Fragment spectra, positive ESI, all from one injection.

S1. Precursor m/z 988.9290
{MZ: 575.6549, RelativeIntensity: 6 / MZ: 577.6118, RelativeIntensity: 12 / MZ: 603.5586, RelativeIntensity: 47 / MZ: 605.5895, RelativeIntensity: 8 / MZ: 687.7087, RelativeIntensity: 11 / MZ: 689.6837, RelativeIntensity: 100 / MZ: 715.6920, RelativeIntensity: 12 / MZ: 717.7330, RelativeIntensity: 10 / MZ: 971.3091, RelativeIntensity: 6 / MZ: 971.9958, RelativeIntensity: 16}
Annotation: Best ion formula, uncertain: C63H122NO6+. It comes off at 30.0 min.
Peaks:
- 689.6837 = C46H89O3+
- 605.5895 = C40H77O3+
- 603.5586 = C36H75O6+

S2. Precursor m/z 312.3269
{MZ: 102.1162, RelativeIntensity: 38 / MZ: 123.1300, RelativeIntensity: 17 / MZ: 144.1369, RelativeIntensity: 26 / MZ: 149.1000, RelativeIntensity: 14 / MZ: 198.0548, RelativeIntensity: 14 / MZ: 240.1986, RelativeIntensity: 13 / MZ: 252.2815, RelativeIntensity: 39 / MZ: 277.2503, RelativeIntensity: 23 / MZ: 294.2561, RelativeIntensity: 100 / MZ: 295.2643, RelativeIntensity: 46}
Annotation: Best ion formula, uncertain: C20H42NO+. Some main peaks are unassigned, so the spectrum may be mixed. It comes off at 30.2 min.

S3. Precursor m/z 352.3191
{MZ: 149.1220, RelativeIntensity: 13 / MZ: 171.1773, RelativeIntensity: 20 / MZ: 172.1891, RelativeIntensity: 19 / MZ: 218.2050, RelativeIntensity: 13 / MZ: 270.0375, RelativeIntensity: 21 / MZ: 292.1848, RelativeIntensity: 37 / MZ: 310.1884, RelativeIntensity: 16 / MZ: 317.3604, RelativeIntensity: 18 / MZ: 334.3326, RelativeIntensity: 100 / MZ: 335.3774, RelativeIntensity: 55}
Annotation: Best ion formula, uncertain: C20H43NNaO2+. This ion alone may not settle the call. Some main peaks are unassigned, so the spectrum may be mixed. It comes off at 29.7 min.

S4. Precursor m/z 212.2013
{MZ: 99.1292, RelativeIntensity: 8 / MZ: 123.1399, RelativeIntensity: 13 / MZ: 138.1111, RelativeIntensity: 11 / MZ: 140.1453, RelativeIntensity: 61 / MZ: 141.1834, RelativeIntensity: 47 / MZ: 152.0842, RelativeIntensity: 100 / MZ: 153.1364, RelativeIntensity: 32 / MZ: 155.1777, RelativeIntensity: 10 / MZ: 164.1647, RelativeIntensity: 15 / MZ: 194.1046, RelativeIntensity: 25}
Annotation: Best ion formula, uncertain: C13H26NO+. Some main peaks are unassigned, so the spectrum may be mixed. It comes off at 29.8 min.

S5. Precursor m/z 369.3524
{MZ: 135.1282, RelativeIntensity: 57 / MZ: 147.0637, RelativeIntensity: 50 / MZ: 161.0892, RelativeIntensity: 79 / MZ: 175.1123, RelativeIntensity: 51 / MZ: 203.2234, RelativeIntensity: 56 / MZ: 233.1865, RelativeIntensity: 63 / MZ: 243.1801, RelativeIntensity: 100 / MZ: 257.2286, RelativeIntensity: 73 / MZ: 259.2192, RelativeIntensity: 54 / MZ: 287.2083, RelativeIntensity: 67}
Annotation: Ion formula C27H45+; adduct and structure open. This scan alone may not settle the call. Some main peaks are unassigned, so the spectrum may be mixed. It comes off at 29.8 min.

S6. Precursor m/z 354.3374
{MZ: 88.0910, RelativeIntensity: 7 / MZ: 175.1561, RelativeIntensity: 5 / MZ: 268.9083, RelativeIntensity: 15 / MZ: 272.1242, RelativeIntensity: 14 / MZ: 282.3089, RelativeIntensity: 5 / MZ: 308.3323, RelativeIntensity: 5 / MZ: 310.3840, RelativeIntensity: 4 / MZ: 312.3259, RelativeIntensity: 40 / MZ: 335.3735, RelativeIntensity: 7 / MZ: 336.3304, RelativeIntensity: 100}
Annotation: Best ion formula, uncertain: C22H44NO2+. It comes off at 29.8 min.

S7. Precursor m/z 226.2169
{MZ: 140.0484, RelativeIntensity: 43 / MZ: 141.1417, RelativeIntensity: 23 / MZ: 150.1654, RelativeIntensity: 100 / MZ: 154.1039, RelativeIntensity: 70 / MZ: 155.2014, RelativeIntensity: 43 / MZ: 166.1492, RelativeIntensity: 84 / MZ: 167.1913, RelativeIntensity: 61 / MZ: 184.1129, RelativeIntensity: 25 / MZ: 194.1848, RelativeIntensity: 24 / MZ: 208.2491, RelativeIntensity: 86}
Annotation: Best ion formula, uncertain: C14H28NO+. This scan alone may not settle the call. Some main peaks are unassigned, so the spectrum may be mixed. It comes off at 30.1 min.

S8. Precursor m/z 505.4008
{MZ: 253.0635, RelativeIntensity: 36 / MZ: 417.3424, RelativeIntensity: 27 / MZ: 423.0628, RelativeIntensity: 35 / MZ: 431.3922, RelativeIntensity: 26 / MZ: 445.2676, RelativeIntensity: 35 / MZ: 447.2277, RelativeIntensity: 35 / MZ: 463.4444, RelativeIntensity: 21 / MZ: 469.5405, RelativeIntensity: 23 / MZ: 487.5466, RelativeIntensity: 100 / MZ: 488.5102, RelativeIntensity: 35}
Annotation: Best ion formula, uncertain: C30H53N2O4+. This scan alone may not settle the call. Some main peaks are unassigned, so the spectrum may be mixed. It comes off at 29.8 min.

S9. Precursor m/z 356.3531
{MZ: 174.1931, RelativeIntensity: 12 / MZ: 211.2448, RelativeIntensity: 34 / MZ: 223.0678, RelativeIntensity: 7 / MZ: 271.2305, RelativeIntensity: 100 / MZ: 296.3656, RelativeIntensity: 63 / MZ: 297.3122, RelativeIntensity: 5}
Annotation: Ion formula C22H46NO2+; adduct and structure open. It comes off at 29.9 min.

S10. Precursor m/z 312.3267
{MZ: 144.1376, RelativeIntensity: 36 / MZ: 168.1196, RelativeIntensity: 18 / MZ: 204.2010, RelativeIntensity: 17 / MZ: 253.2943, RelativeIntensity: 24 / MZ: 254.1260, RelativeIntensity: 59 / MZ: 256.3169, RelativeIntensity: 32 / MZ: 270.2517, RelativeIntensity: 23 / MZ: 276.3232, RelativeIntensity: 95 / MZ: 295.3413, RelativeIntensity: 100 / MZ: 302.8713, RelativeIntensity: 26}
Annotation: Ion formula C20H42NO+; adduct and structure open. This scan alone may not settle the call. Some main peaks are unassigned, so the spectrum may be mixed. It comes off at 29.8 min.

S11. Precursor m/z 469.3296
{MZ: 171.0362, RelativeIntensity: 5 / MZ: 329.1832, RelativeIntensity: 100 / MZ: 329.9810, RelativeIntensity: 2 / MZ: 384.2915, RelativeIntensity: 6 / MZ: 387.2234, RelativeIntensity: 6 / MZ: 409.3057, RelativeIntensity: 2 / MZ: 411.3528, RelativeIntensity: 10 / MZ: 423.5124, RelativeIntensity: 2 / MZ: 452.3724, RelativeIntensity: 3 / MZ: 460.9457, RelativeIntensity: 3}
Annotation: Best ion formula, uncertain: C28H46NaO4+. This scan alone may not settle the call. Some main peaks are unassigned, so the spectrum may be mixed. It comes off at 29.9 min.

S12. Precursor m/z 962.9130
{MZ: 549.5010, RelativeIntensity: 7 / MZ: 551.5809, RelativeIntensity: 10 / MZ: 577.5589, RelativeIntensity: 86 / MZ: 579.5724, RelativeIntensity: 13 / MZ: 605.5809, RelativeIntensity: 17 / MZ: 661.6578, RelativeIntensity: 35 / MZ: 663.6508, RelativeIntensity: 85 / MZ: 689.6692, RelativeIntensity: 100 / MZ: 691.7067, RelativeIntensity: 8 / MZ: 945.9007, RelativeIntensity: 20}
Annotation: Best ion formula, uncertain: C61H120NO6+. This scan alone may not settle the call. It comes off at 30.0 min.
Peaks:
- 579.5724 = C38H75O3+
- 577.5589 = C38H73O3+

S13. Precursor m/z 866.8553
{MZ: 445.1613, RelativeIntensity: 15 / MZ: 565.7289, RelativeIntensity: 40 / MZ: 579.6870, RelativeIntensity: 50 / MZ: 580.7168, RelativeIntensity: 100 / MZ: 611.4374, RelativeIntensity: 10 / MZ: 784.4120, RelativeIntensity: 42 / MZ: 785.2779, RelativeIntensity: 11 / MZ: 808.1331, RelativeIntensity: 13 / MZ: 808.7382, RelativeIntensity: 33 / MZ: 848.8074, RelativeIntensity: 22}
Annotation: Best ion formula, uncertain: C55H112NO5+. This scan alone may not settle the call. It comes off at 30.0 min.

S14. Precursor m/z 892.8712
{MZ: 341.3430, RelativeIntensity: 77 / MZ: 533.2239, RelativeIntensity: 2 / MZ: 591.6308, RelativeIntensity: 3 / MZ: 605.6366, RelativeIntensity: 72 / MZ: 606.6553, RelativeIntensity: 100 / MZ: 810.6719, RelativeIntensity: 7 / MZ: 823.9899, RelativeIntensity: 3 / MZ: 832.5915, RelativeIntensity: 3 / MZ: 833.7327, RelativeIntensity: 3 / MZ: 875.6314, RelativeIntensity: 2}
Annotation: Best ion formula, uncertain: C57H114NO5+. This scan alone may not settle the call. It comes off at 30.0 min.
Peaks:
- 606.6553 = C41H84NO+
- 341.3430 = C22H45O2+

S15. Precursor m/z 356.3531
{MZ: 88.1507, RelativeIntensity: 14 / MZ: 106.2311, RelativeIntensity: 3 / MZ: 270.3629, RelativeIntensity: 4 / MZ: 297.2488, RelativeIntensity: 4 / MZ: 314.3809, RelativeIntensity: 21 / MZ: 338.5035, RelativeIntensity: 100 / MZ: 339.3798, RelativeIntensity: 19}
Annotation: Ion formula C22H46NO2+; adduct and structure open. Some main peaks are unassigned, so the spectrum may be mixed. It comes off at 30.0 min.

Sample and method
Source: Homo sapiens
MS platform: LTQ Orbitrap Velos
Preparation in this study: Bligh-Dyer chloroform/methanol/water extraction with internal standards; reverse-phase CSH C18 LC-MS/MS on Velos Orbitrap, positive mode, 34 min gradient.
Sample metadata: material: cells; strain: HEK293T; treatment: viral protein ORF3a plasmid; time: 48 h
Study: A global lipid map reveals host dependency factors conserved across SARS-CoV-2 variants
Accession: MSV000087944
